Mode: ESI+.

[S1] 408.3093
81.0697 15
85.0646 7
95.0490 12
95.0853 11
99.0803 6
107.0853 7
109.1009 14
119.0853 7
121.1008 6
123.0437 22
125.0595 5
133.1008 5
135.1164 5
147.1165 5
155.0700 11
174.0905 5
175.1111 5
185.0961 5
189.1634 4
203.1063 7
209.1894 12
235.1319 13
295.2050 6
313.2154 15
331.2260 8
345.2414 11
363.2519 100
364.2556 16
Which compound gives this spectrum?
C24H42NO4+; most likely C24H38O4 as [M+NH4]+. No structure assigned. Estimated probability 0.80. Retention time: 5.8 min.
Assigned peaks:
- 81.0697 C6H9+
- 85.0646 C5H9O+
- 95.0490 C6H7O+
- 95.0853 C7H11+
- 99.0803 C6H11O+
- 107.0853 C8H11+
- 109.1009 C8H13+
- 119.0853 C9H11+
- 123.0437 C7H7O2+
- 125.0595 C7H9O2+
- 133.1008 C10H13+
- 135.1164 C10H15+
- 147.1165 C11H15+
- 155.0700 C8H11O3+
- 174.0905 C11H12NO+
- 175.1111 C12H15O+
- 185.0961 C13H13O+
- 189.1634 C14H21+
- 203.1063 C13H15O2+
- 209.1894 C14H25O+ (C10H17NO3 lost)
- 235.1319 C14H19O3+ (C10H23NO lost)
- 295.2050 C21H27O+ (C3H15NO3 lost)
- 313.2154 C21H29O2+ (C3H13NO2 lost)
- 331.2260 C21H31O3+ (C3H11NO lost)
- 345.2414 C22H33O3+ (C2H9NO lost)
- 363.2519 C22H35O4+ (C2H7N lost)

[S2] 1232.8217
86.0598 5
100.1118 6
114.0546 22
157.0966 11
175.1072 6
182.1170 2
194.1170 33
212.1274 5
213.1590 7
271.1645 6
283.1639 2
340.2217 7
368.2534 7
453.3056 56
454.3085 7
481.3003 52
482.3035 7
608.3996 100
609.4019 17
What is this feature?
C62H110N11O14+; most likely C31H53N5O7 as [2M+NH4]+. No structure assigned. Likely class: Peptidomimetics. This ion alone may not settle the call. Estimated probability 0.92. Retention time: 5.8 min.
Assigned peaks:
- 86.0598 C4H8NO+
- 100.1118 C6H14N+
- 114.0546 C5H8NO2+
- 157.0966 C7H13N2O2+
- 175.1072 C7H15N2O3+
- 194.1170 C11H16NO2+
- 212.1274 C11H18NO3+
- 213.1590 C11H21N2O2+
- 271.1645 C13H23N2O4+
- 340.2217 C17H30N3O4+
- 368.2534 C19H34N3O4+

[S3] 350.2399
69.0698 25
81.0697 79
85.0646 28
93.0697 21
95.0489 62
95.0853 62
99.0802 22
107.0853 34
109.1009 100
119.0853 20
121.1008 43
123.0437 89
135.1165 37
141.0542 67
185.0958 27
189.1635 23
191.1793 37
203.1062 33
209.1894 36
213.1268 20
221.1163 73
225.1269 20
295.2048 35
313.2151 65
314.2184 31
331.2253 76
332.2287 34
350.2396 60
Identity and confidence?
The ion is C21H33O4+. The selected precursor is its M+1 isotope peak. Estimated probability 0.90. Retention time: 5.7 min.

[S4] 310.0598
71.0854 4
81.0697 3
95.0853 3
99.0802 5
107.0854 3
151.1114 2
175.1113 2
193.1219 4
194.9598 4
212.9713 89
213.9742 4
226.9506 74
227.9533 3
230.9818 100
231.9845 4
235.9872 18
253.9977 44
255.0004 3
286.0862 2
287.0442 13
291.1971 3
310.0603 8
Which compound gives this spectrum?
Reads as inorganic or metal-containing ion. Estimated probability 0.80. Retention time: 5.9 min.

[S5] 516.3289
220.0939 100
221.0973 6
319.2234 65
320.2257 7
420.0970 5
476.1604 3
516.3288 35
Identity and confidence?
C28H47NNaO6+; most likely C28H47NO6 as [M+Na]+. No structure assigned. Estimated probability 0.81. Retention time: 5.9 min.
Assigned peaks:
- 220.0939 C10H15NNaO3+
- 319.2234 C18H32NaO3+ (C10H15NO3 lost)
- 516.3288 C28H47NNaO6+ precursor

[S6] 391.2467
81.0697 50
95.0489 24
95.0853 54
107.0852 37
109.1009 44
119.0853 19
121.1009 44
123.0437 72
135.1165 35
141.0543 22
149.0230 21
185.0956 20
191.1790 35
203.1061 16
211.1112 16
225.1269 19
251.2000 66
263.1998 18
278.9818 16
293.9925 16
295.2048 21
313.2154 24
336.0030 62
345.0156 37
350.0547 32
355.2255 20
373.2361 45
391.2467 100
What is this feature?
C23H35O5+; most likely C23H34O5 as [M+H]+. No structure assigned. Estimated probability 0.77. Retention time: 5.8 min.
Assigned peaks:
- 81.0697 C6H9+
- 95.0489 C6H7O+
- 95.0853 C7H11+
- 107.0852 C8H11+
- 109.1009 C8H13+
- 119.0853 C9H11+
- 123.0437 C7H7O2+
- 135.1165 C10H15+
- 141.0543 C7H9O3+
- 149.0230 C8H5O3+
- 185.0956 C13H13O+
- 191.1790 C14H23+
- 203.1061 C13H15O2+ (C10H20O3 lost)
- 211.1112 C15H15O+ (C8H20O4 lost)
- 251.2000 C16H27O2+ (C7H8O3 lost)
- 263.1998 C17H27O2+ (C6H8O3 lost)
- 295.2048 C21H27O+ (C2H8O4 lost)
- 313.2154 C21H29O2+ (C2H6O3 lost)
- 355.2255 C23H31O3+ (2 H2O lost)
- 373.2361 C23H33O4+ (H2O lost)
- 391.2467 C23H35O5+ precursor

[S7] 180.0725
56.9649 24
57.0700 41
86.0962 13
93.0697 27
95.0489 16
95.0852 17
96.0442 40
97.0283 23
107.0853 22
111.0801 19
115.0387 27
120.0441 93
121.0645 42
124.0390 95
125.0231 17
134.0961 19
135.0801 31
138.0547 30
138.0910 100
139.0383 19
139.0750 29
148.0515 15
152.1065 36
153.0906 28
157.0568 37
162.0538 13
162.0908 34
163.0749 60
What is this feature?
Fragments with one fitting formula: 134.0961 C9H12N+, 107.0853 C8H11+, 97.0283 C5H5O2+, 96.0442 C5H6NO+, 57.0700 C4H9+. Retention time: 5.7 min.

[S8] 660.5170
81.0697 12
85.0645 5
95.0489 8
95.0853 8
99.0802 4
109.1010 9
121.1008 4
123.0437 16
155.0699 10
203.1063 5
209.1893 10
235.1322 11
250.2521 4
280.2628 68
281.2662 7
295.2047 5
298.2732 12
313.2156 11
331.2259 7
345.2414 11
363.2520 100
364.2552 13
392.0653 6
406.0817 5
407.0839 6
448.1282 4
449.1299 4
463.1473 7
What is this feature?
Tentative composition C38H71NNaO6+. This ion alone may not settle the call. Estimated probability 0.58. Retention time: 5.9 min.
Assigned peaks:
- 81.0697 C6H9+
- 85.0645 C5H9O+
- 95.0489 C6H7O+
- 95.0853 C7H11+
- 99.0802 C6H11O+
- 109.1010 C8H13+
- 123.0437 C7H7O2+
- 155.0699 C8H11O3+
- 203.1063 C13H15O2+
- 209.1893 C14H25O+
- 235.1322 C14H19O3+
- 250.2521 C17H32N+
- 280.2628 C18H34NO+
- 295.2047 C21H27O+
- 298.2732 C18H36NO2+
- 313.2156 C21H29O2+
- 331.2259 C21H31O3+
- 345.2414 C22H33O3+
- 363.2520 C22H35O4+

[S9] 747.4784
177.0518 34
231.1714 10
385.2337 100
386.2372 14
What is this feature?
Tentative composition C44H68NaO8+. Likely class: Prenol lipids. Estimated probability 0.84. Retention time: 5.9 min.
Assigned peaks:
- 177.0518 C8H10NaO3+
- 231.1714 C14H24NaO+
- 385.2337 C22H34NaO4+

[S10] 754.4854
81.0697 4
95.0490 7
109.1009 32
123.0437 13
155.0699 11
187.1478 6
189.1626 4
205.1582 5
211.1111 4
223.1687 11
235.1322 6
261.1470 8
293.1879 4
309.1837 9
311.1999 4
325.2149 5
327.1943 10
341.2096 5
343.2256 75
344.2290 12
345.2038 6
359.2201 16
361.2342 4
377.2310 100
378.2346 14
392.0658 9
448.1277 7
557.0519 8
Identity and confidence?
Fragments with one fitting formula: 155.0699 C8H11O3+, 123.0437 C7H7O2+, 109.1009 C8H13+, 95.0490 C6H7O+. Retention time: 5.7 min.

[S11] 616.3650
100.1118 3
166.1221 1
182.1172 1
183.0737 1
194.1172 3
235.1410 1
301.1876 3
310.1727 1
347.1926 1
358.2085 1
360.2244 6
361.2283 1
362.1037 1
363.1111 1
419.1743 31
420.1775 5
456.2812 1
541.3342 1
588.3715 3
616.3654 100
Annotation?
C30H51N5NaO7+; most likely C30H51N5O7 as [M+Na]+. No structure assigned. Retention time: 5.7 min.

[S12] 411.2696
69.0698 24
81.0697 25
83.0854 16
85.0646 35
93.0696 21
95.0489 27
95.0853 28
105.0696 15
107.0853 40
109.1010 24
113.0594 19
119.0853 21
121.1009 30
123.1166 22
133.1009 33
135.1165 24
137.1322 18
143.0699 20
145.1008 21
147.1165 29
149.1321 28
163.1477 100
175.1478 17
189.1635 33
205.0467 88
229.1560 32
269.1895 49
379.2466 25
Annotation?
Fragments with one fitting formula: 163.1477 C12H19+, 149.1321 C11H17+, 147.1165 C11H15+, 145.1008 C11H13+, 143.0699 C7H11O3+, 137.1322 C10H17+, 135.1165 C10H15+, 133.1009 C10H13+, 123.1166 C9H15+, 119.0853 C9H11+, 113.0594 C6H9O2+, 109.1010 C8H13+, 107.0853 C8H11+, 105.0696 C8H9+, 95.0853 C7H11+, 95.0489 C6H7O+, 93.0696 C7H9+, 85.0646 C5H9O+, 83.0854 C6H11+, 81.0697 C6H9+, 69.0698 C5H9+. Retention time: 5.9 min.

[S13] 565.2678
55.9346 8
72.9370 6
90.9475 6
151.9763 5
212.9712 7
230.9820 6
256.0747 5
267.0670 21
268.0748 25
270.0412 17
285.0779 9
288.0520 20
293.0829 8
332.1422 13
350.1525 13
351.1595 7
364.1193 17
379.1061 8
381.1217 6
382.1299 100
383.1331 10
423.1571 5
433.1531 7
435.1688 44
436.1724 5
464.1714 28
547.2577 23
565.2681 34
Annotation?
Losses from the precursor: H2O to 547.2577. Ranked ion formulas (unconfirmed): C35H37N2O5+ (86% of fragment height); C27H41N4O7S+ (90% of fragment height). The first would be C35H36N2O5 as [M+H]+. Assuming C35H37N2O5+: peaks explained: 547.2577 C35H35N2O4+, 435.1688 C28H23N2O3+, 433.1531 C28H21N2O3+, 423.1571 C28H23O4+, 381.1217 C24H17N2O3+, 379.1061 C24H15N2O3+, 351.1595 C22H23O4+, 350.1525 C25H20NO+, 332.1422 C25H18N+, 268.0748 C19H10NO+, 256.0747 C18H10NO+. Retention time: 5.8 min.

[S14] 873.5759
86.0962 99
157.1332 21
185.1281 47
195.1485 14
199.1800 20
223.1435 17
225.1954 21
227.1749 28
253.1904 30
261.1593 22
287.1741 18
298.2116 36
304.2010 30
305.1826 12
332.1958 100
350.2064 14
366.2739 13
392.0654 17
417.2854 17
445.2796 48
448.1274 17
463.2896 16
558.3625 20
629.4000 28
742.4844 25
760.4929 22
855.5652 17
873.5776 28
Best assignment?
Losses from the precursor: H2O to 855.5652. Fragments with one fitting formula: 157.1332 C8H17N2O+, 86.0962 C5H12N+. Possible markers: 86.0962 (leucine or isoleucine immonium). Retention time: 5.9 min.

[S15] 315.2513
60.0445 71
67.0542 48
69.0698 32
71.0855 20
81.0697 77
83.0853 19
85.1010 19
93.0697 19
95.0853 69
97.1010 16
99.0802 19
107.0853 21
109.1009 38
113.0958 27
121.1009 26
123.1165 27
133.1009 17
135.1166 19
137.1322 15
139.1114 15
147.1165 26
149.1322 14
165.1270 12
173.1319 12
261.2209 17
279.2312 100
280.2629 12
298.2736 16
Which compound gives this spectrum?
A weak lead: FA 18:1;O2, C18H34O4, [M+H]+. Estimated probability 0.59. Retention time: 5.8 min.
Assigned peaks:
- 67.0542 C5H7+
- 69.0698 C5H9+
- 71.0855 C5H11+
- 81.0697 C6H9+
- 83.0853 C6H11+
- 85.1010 C6H13+
- 93.0697 C7H9+
- 95.0853 C7H11+
- 97.1010 C7H13+
- 99.0802 C6H11O+
- 107.0853 C8H11+
- 109.1009 C8H13+
- 113.0958 C7H13O+
- 123.1165 C9H15+ (C9H20O4 lost)
- 133.1009 C10H13+ (C8H22O4 lost)
- 135.1166 C10H15+ (C8H20O4 lost)
- 137.1322 C10H17+ (C8H18O4 lost)
- 139.1114 C9H15O+ (C9H20O3 lost)
- 147.1165 C11H15+ (C7H20O4 lost)
- 149.1322 C11H17+ (C7H18O4 lost)
- 165.1270 C11H17O+ (C7H18O3 lost)
- 173.1319 C13H17+ (C5H18O4 lost)
- 261.2209 C18H29O+ (3 H2O lost)
- 279.2312 C18H31O2+ (2 H2O lost)

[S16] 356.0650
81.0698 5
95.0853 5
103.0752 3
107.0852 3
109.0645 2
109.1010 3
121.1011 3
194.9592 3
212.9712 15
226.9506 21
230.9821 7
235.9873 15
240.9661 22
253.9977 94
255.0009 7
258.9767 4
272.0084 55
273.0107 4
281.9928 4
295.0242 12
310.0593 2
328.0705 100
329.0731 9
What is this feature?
Losses from the precursor: CO to 328.0705. Ranked ion formulas (unconfirmed): C11H20NO8P2+ (83% of fragment height). Retention time: 5.9 min.

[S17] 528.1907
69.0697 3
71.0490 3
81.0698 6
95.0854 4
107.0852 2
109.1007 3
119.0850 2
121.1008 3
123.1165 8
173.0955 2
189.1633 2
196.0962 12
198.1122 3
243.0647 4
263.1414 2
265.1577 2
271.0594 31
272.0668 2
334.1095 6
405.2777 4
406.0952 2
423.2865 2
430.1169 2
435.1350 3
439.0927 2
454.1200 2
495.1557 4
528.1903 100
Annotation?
Tentatively Adavivint, CC(C)CC(=O)Nc1cncc(-c2ccc3[nH]nc(-c4nc5c(-c6cccc(F)c6)cncc5[nH]4)c3c2)c1 (C29H24FN7O, [M+Na]+). This scan alone may not settle the call. Estimated probability 0.51. Retention time: 5.8 min.
Assigned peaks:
- 69.0697 C5H9+
- 71.0490 C4H7O+
- 81.0698 C6H9+
- 95.0854 C7H11+
- 107.0852 C8H11+
- 109.1007 C8H13+
- 119.0850 C9H11+
- 123.1165 C9H15+
- 173.0955 C12H13O+
- 196.0962 C6H12FN5Na+
- 243.0647 C10H9FN4NaO+
- 263.1414 C12H16FN6+
- 265.1577 C19H21O+
- 334.1095 C18H13FN5O+ (C11H11N2Na lost)
- 430.1169 C23H14FN7Na+ (C6H10O lost)
- 435.1350 C25H16FN6O+ (C4H8NNa lost)
- 528.1903 C29H24FN7NaO+ precursor
Ranked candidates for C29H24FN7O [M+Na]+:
- Adavivint, CC(C)CC(=O)Nc1cncc(-c2ccc3[nH]nc(-c4nc5c(-c6cccc(F)c6)cncc5[nH]4)c3c2)c1: 0.51
- something else: 0.49

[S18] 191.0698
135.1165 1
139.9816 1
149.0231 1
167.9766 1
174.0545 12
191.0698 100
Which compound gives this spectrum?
The ion is C11H11O3+. This scan alone may not settle the call. Retention time: 5.8 min.

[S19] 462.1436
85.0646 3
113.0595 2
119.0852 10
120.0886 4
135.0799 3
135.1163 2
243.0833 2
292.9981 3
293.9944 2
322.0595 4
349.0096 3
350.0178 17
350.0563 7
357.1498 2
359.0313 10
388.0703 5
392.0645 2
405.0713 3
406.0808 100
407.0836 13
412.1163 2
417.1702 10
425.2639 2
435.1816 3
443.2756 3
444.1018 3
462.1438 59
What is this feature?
Losses from the precursor: C4H8 to 406.0808. Fragments with one fitting formula: 119.0852 C9H11+. Retention time: 5.9 min.

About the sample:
Source: Alternaria
Mass spectrometer: Q Exactive
Sample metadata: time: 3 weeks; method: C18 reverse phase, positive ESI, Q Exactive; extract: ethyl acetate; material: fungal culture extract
Project: Chemical and Genetic Fungal Diversity
Keywords: LCMS, ALTERNARIA
MassIVE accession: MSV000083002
